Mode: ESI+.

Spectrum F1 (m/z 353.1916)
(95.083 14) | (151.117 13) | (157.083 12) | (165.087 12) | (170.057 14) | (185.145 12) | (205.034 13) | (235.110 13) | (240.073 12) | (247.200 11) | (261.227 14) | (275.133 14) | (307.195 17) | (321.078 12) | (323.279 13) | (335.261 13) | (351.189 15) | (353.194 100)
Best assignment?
Tentative composition C17H30NaO6+. Another ion of the same compound would help confirm this. RT 289 s.

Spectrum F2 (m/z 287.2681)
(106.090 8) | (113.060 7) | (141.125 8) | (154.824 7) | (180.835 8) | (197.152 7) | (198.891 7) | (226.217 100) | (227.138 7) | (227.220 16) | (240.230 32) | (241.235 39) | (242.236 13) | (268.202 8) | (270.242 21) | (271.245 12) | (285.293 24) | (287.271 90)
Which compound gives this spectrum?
Tentative composition C16H35N2O2+. This scan alone may not settle the call. RT 296 s.
Peak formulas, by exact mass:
- 287.271 C16H35N2O2+ (precursor)
- 270.242 C16H32NO2+ (loss of NH3)
- 240.230 C15H30NO+ (loss of CH5NO)
- 226.217 C14H28NO+ (loss of C2H7NO)
- 113.060 C6H9O2+

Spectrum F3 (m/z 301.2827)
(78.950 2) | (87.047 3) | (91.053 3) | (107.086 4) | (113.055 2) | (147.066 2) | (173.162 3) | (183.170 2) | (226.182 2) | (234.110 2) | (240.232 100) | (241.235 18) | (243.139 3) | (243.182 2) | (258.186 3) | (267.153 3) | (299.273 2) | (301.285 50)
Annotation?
Tentatively lauramidopropyl dimethylamine oxide, CCCCCCCCCCCC(=O)NCCC[N+](C)(C)[O-] or a related isomer (C17H36N2O2, [M+H]+). This scan alone may not settle the call. RT 300 s.
Possible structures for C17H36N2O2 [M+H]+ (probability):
- lauramidopropyl dimethylamine oxide, CCCCCCCCCCCC(=O)NCCC[N+](C)(C)[O-] 0.55
- none of these 0.45
Peak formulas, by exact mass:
- 301.285 C17H37N2O2+ (precursor)
- 240.232 C15H30NO+ (loss of C2H7NO)
- 107.086 C8H11+

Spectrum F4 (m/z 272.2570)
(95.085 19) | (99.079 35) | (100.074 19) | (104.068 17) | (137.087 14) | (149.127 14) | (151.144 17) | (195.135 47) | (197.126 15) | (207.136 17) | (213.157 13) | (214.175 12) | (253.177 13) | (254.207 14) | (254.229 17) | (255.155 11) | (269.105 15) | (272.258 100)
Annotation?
Tentative composition C16H34NO2+. This scan alone may not settle the call. Some main peaks are unassigned, so the spectrum may be mixed. RT 301 s.

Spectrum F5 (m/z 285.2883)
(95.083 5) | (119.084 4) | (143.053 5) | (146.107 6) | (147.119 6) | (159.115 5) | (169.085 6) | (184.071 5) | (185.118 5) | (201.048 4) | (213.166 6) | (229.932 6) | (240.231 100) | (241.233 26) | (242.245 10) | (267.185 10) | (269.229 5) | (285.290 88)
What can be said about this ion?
Tentatively N-[3-(Dimethylamino)propyl]dodecanamide, CCCCCCCCCCCC(=O)NCCCN(C)C or a related isomer (C17H36N2O, [M+H]+). This scan alone may not settle the call. RT 301 s.
Possible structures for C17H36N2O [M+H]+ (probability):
- N-[3-(Dimethylamino)propyl]dodecanamide, CCCCCCCCCCCC(=O)NCCCN(C)C 0.50
- none of these 0.50
Peak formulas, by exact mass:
- 285.290 C17H37N2O+ (precursor)
- 240.231 C15H30NO+ (loss of C2H7N)
- 119.084 C9H11+

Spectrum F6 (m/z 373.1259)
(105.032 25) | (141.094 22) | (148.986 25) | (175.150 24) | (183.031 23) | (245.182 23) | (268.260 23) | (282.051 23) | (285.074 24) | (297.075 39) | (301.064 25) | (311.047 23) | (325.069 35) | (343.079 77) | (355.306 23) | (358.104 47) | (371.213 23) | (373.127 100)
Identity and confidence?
Tentative composition C20H21O7+. This scan alone may not settle the call. Some main peaks are unassigned, so the spectrum may be mixed. RT 304 s.

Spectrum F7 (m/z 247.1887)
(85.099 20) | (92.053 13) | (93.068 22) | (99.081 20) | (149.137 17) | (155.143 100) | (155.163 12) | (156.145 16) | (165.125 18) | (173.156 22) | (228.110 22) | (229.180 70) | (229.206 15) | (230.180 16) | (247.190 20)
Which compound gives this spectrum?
Tentatively the lipid MG 10:0 (C13H26O4, [M+H]+). RT 306 s.
Peak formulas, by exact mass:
- 247.190 C13H27O4+ (precursor)
- 229.180 C13H25O3+ (loss of H2O)
- 165.125 C11H17O+ (loss of C2H10O3)
- 155.143 C10H19O+ (loss of C3H8O3)
- 99.081 C6H11O+

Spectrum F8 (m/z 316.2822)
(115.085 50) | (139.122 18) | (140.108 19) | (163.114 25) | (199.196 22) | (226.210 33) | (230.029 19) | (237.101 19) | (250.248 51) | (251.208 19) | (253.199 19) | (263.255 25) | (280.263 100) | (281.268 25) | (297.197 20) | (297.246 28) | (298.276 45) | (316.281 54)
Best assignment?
Tentative composition C18H38NO3+. This scan alone may not settle the call. Some main peaks are unassigned, so the spectrum may be mixed. RT 307 s.

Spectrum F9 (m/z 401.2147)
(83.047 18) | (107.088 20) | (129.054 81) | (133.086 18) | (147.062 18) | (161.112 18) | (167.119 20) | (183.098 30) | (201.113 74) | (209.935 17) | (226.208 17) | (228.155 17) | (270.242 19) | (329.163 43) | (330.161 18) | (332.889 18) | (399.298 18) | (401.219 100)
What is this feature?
Tentative composition C20H33O8+. This scan alone may not settle the call. Some main peaks are unassigned, so the spectrum may be mixed. RT 307 s.

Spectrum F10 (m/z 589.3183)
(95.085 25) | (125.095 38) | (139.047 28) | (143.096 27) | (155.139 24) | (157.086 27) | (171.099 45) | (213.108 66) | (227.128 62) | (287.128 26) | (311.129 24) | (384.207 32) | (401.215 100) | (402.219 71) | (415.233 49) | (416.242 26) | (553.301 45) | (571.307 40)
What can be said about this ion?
Ion formula C29H49O12+; adduct and structure open. This scan alone may not settle the call. Some main peaks are unassigned, so the spectrum may be mixed. RT 309 s.

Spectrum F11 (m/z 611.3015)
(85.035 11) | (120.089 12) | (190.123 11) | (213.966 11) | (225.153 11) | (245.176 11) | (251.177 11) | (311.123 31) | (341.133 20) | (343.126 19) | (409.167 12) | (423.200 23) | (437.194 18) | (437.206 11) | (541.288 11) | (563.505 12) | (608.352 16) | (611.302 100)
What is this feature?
Tentative composition C29H48NaO12+. RT 309 s.
Peak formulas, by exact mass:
- 611.302 C29H48NaO12+ (precursor)
- 437.206 C19H33O11+
- 437.194 C17H34NaO11+
- 343.126 C12H23O11+
- 245.176 C13H25O4+

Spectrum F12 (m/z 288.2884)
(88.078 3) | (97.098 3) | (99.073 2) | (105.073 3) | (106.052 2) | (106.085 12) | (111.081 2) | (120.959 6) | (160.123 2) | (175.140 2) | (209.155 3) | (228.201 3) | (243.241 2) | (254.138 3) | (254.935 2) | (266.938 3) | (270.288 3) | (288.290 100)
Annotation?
Tentative composition C17H38NO2+. RT 310 s.

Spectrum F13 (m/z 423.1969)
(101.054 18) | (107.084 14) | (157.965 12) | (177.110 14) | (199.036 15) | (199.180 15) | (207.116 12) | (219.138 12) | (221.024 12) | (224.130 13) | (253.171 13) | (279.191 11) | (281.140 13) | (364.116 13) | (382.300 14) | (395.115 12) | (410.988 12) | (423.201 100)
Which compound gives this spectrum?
Tentative composition C20H32NaO8+. Another ion of the same compound would help confirm this. RT 310 s.

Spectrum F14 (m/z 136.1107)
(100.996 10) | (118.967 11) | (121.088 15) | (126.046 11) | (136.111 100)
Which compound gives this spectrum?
Tentative composition C9H14N+. RT 311 s.

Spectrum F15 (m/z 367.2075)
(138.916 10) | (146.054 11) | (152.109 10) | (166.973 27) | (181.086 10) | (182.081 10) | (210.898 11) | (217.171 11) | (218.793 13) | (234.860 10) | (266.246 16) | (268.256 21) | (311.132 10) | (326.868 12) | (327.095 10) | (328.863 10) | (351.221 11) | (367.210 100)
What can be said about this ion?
Tentative composition C18H32NaO6+. Another ion of the same compound would help confirm this. RT 314 s.

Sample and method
Source: Homo sapiens
Acquired on: maXis
Study design: Molecular traces left on hands and phones were sampled from volunteers, repeated 4 months after a first collection. The study asks how stable personal skin and lifestyle chemistry is on hands and phones over time.
Sample metadata: method: maXis Impact, ESI positive; material: hand skin swab; extract: ethanol-water (1:1); time: 4 months after first collection (Time2)
Dataset: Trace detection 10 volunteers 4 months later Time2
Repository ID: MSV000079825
